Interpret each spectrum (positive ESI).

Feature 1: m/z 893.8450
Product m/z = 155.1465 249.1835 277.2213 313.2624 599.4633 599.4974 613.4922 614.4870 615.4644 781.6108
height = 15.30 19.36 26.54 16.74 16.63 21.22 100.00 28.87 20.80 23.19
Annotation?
Not annotated. Retention 503 s.

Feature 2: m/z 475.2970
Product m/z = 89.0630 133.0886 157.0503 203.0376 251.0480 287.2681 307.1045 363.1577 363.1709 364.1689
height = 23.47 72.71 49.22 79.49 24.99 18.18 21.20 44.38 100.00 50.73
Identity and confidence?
Tentative composition C28H44O4P+. A better scan would help confirm this. Retention 505 s.

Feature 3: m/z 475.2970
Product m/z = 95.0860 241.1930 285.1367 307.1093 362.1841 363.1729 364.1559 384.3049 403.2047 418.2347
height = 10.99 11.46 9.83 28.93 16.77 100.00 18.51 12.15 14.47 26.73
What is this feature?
Tentative composition C28H44O4P+. A better scan would help confirm this. (p = 0.73). Retention 505 s.
Peak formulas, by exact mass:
- 95.0860 C7H11+
- 307.1093 C16H20O4P+ (C12H24 lost)
- 363.1729 C20H28O4P+ (C8H16 lost)
- 403.2047 C23H32O4P+ (C5H12 lost)
Possible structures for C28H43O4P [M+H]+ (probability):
- CC(C)(C)CC(C)(C)c1ccc(OP(=O)(O)Oc2ccc(C(C)(C)CC(C)(C)C)cc2)cc1: 0.29
- bis(4-octylphenyl) hydrogen phosphate, CCCCCCCCc1ccc(OP(=O)(O)Oc2ccc(CCCCCCCC)cc2)cc1: 0.04
- something else: 0.67

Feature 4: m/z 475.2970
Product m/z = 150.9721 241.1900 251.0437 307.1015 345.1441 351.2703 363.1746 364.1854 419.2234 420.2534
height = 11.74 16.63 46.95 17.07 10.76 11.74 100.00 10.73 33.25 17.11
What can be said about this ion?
Likely formula C28H43O4P ([M+H]+, ion C28H44O4P+). Retention 505 s.

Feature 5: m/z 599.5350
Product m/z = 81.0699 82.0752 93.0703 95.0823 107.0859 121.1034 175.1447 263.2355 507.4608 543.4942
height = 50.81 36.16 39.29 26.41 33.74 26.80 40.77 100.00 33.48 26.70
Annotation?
Unknown. Retention 510 s.

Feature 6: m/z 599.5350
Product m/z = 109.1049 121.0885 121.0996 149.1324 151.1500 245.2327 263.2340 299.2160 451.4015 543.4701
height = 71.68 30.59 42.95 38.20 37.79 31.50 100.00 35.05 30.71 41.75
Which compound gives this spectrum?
Not annotated. Retention 511 s.

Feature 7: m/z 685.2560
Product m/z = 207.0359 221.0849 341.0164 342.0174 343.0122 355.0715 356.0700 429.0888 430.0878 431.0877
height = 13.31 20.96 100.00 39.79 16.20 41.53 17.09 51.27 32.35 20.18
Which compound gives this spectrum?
Reads as siloxane background ion. (p = 0.95). Retention 512 s.

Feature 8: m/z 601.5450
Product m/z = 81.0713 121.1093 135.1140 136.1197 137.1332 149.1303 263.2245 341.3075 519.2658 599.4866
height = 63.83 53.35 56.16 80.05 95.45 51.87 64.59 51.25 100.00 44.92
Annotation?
No confident match or formula. Retention 513 s.

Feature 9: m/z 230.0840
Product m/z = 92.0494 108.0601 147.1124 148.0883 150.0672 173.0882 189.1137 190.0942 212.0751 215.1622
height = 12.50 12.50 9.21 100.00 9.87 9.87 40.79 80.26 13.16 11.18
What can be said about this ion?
Unassigned. Retention 514 s.

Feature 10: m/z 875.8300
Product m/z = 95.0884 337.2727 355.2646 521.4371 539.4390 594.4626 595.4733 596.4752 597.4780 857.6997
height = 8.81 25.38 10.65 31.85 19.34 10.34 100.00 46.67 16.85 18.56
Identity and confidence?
No confident match or formula. Retention 514 s.

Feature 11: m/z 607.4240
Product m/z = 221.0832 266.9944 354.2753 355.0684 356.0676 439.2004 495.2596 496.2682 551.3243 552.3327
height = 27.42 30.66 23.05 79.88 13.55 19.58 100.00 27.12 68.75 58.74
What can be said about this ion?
Tentative composition C35H59O8+. The call may need more than this one scan. Much of the strong signal is not assigned to this ion. Retention 514 s.

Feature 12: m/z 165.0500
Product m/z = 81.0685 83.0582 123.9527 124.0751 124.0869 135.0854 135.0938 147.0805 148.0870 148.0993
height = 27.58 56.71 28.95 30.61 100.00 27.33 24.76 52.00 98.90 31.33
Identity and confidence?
No confident match or formula. Retention 515 s.

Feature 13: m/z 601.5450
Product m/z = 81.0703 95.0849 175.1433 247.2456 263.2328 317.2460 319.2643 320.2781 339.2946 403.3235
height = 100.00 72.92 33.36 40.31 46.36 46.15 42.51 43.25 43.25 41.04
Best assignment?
Not annotated. Retention 515 s.

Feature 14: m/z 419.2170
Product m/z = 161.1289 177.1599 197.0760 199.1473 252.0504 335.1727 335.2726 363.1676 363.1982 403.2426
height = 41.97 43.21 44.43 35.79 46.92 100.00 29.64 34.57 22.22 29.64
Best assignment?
Not annotated. Retention 515 s.

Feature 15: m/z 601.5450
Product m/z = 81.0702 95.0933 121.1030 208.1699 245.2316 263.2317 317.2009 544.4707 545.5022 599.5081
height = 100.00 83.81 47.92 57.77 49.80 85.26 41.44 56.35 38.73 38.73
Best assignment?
Not annotated. Retention 516 s.

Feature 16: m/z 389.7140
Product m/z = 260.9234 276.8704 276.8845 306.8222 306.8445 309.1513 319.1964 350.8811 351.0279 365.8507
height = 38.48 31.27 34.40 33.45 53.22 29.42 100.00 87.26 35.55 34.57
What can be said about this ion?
Reads as inorganic or metal-containing ion. (p = 0.65). Retention 518 s.

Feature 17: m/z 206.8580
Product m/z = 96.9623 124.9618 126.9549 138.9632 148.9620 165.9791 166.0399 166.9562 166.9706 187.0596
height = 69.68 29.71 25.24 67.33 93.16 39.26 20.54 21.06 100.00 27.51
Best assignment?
Reads as inorganic or metal-containing ion. (p = 0.65). Retention 521 s.

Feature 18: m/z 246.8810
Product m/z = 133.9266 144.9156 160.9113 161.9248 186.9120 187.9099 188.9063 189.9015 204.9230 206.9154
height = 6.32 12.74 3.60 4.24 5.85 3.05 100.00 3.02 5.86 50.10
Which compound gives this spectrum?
Reads as inorganic or metal-containing ion. (p = 0.80). Retention 522 s.

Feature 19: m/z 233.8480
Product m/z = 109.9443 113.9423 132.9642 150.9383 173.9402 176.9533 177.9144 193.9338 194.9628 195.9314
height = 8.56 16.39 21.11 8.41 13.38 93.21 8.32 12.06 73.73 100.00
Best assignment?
Reads as inorganic or metal-containing ion. (p = 0.80). Retention 522 s.

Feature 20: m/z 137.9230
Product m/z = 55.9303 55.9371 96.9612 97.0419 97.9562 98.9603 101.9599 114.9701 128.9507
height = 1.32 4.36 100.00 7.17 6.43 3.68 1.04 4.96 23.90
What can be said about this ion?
Reads as inorganic or metal-containing ion. (p = 0.80). Retention 522 s.

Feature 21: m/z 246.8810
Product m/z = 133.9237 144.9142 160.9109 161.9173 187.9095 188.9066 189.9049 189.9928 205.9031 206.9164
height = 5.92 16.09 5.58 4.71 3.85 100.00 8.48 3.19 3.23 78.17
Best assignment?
Reads as inorganic or metal-containing ion. (p = 0.80). Retention 523 s.

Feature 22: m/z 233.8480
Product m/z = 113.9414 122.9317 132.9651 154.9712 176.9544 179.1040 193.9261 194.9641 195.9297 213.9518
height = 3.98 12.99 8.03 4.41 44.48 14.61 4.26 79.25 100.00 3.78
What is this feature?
Reads as inorganic or metal-containing ion. (p = 0.80). Retention 523 s.

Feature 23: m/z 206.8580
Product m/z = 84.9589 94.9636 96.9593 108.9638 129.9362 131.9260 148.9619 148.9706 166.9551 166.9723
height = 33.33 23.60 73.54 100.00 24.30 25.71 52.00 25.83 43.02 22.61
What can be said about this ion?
Reads as inorganic or metal-containing ion. (p = 0.65). Retention 523 s.

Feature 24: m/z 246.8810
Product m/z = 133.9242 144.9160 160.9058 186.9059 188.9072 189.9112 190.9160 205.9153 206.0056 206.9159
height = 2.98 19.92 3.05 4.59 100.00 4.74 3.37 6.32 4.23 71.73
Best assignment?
Reads as inorganic or metal-containing ion. (p = 0.80). Retention 523 s.

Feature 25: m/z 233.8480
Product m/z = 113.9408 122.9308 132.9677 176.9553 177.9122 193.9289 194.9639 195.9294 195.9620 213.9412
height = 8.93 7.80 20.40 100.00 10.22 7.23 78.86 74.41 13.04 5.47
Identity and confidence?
Reads as inorganic or metal-containing ion. (p = 0.80). Retention 524 s.

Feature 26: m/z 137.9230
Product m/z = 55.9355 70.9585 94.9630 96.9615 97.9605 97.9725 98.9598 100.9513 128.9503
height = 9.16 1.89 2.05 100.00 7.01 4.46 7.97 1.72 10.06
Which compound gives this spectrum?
Reads as inorganic or metal-containing ion. (p = 0.80). Retention 524 s.

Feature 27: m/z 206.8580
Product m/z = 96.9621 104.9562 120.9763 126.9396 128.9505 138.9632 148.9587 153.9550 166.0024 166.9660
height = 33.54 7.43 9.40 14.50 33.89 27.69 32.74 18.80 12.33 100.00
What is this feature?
Reads as inorganic or metal-containing ion. (p = 0.65). Retention 524 s.

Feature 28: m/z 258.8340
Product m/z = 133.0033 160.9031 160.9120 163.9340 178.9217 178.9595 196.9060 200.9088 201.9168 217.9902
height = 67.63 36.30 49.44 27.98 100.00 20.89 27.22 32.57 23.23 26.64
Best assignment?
Reads as inorganic or metal-containing ion. (p = 0.65). Retention 525 s.

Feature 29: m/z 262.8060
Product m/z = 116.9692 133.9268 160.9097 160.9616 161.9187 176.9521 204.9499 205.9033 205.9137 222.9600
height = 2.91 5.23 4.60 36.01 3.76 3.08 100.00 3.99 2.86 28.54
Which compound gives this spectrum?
Reads as inorganic or metal-containing ion. (p = 0.80). Retention 525 s.

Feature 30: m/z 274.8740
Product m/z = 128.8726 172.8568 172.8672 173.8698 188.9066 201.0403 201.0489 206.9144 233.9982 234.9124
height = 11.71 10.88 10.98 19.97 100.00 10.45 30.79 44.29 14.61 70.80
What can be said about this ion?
Reads as inorganic or metal-containing ion. (p = 0.65). Retention 525 s.

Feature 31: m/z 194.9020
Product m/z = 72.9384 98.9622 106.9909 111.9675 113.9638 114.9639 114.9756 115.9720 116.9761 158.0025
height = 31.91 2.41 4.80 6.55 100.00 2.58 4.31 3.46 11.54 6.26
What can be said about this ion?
Reads as inorganic or metal-containing ion. (p = 0.80). Retention 526 s.

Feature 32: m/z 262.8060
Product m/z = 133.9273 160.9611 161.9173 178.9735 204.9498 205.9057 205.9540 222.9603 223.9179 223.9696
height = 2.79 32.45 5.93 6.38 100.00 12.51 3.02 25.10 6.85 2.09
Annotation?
Reads as inorganic or metal-containing ion. (p = 0.80). Retention 526 s.

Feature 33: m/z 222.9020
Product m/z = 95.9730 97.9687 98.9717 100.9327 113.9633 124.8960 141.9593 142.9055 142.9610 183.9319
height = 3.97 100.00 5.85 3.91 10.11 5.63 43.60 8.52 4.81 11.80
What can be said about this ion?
Reads as inorganic or metal-containing ion. (p = 0.80). Retention 526 s.

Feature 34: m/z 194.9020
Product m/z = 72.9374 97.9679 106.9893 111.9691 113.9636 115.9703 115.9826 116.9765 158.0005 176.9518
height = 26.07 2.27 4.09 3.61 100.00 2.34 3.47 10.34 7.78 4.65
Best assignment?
Reads as inorganic or metal-containing ion. (p = 0.80). Retention 527 s.

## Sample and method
Organism listed for the study: Lecanicillium psalliotae
MS platform: Xevo TQ MS
Study design: Pure cultures of the hyperparasitic fungus Lecanicillium psalliotae were grown on different solid substrates (oats, brown rice, white rice, coffee) to compare their metabolite profiles. Runs include blanks and a pooled QC.
Strain: H35
Title: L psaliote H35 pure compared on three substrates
